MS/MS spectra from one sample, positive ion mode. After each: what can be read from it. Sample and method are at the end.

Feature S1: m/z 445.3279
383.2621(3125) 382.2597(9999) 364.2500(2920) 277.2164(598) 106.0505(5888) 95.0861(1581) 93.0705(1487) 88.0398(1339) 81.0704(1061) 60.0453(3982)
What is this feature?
Ion formula probably C23H45N2O6+. (p = 0.64). Retention time: 16.9 min.
Annotated peaks: 60.0453 C2H6NO+; 81.0704 C6H9+; 88.0398 C3H6NO2+; 93.0705 C7H9+; 95.0861 C7H11+; 106.0505 C3H8NO3+; 364.2500 C21H34NO4+; 382.2597 C21H36NO5+

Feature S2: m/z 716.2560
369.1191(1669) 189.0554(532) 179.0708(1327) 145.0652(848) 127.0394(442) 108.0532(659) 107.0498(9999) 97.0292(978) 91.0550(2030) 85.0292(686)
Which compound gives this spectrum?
Ion formula probably C35H42NO15+. (p = 0.51). Retention time: 16.5 min.
Annotated peaks: 85.0292 C4H5O2+; 91.0550 C7H7+; 97.0292 C5H5O2+; 107.0498 C7H7O+; 127.0394 C6H7O3+; 145.0652 C10H9O+; 179.0708 C10H11O3+; 189.0554 C11H9O3+; 369.1191 C17H21O9+

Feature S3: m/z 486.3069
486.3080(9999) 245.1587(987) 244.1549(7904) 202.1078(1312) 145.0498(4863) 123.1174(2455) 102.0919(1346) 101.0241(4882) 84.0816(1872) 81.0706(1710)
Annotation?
Ion formula probably C25H44NO8+. (p = 0.73). Retention time: 16.5 min.
Structure candidates for C25H43NO8 [M+H]+, most likely first: CC(C)OC(=O)CCC(=O)OCCN1C(C)(C)CC(OC(=O)CCC(=O)OC(C)C)CC1(C)C (in silico) 0.11; not listed 0.89
Annotated peaks: 81.0706 C6H9+; 84.0816 C5H10N+; 101.0241 C4H5O3+; 102.0919 C5H12NO+; 123.1174 C9H15+; 145.0498 C6H9O4+; 202.1078 C9H16NO4+; 244.1549 C12H22NO4+; 486.3080 C25H44NO8+ precursor

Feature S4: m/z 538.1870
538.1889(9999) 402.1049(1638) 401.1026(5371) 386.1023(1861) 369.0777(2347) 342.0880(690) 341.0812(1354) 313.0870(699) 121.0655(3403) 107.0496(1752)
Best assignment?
Low-mass fragments fit 121.0655 C8H9O+, 107.0496 C7H7O+. Retention time: 16.5 min.

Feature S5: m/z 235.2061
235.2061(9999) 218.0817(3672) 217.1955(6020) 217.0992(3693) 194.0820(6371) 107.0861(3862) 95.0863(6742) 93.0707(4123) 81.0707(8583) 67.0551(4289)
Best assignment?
Ion C16H27O+, likely [M+H]+ of C16H26O; structure open. (p = 0.85). Retention time: 16.8 min.
Annotated peaks: 67.0551 C5H7+; 81.0707 C6H9+; 93.0707 C7H9+; 95.0863 C7H11+; 107.0861 C8H11+; 217.1955 C16H25+; 235.2061 C16H27O+ precursor

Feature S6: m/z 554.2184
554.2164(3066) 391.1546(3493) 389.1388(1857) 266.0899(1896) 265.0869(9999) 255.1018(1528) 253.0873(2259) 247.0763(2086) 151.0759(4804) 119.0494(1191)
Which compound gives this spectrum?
Ion formula probably C33H32NO7+. This spectrum alone may not be enough to confirm it. (p = 0.55). Retention time: 17.0 min.
Annotated peaks: 119.0494 C8H7O+; 151.0759 C9H11O2+; 247.0763 C17H11O2+; 253.0873 C16H13O3+; 265.0869 C17H13O3+; 554.2164 C33H32NO7+ precursor

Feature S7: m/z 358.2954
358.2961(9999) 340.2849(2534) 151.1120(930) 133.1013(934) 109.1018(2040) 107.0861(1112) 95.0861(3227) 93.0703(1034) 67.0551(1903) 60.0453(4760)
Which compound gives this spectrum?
Ion formula probably C20H40NO4+. (p = 0.81). Retention time: 17.0 min.
Annotated peaks: 60.0453 C2H6NO+; 67.0551 C5H7+; 93.0703 C7H9+; 95.0861 C7H11+; 107.0861 C8H11+; 109.1018 C8H13+; 133.1013 C10H13+; 151.1120 C10H15O+; 358.2961 C20H40NO4+ precursor

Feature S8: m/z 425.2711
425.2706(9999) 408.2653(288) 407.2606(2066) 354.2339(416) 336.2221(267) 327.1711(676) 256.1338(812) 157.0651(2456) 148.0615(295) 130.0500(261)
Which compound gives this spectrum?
Ion formula probably C21H39NNaO6+. What was isolated is the M+1 isotope of that ion. Retention time: 16.8 min.

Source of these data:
Sample origin: Cyrtopodium glutiniferum
Acquired on: Q Exactive Plus
Preparation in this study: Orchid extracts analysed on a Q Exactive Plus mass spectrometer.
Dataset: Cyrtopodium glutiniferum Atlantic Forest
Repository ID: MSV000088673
